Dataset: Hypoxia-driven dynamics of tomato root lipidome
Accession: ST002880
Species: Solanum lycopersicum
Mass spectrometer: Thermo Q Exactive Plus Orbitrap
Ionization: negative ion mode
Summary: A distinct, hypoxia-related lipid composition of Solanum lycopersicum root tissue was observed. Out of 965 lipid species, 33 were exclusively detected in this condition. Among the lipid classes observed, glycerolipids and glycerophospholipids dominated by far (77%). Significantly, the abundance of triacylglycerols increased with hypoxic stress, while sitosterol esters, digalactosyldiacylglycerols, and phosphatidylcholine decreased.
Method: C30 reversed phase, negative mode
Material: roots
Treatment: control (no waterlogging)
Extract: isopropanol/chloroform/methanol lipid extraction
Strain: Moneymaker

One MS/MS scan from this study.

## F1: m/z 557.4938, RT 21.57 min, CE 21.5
- Tall: 557.494 [precursor]
- Medium: 513.503 [C36H65O- (CO2 lost)]
- Short: 57.057	61.945	65.041
Result: Likely formula C37H66O3 ([M-H]-, ion C37H65O3-). (p = 0.74).
Chance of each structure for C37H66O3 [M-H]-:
  2-[(3,5-ditert-butyl-4-hydroxyphenyl)methyl]docosanoic acid, CCCCCCCCCCCCCCCCCCCCC(Cc1cc(C(C)(C)C)c(O)c(C(C)(C)C)c1)C(=O)O (0.07)
  4-hydroxy-3,5-di(pentadecyl)benzoic acid, CCCCCCCCCCCCCCCc1cc(C(=O)O)cc(CCCCCCCCCCCCCCC)c1O (0.03)
  something else (0.90)
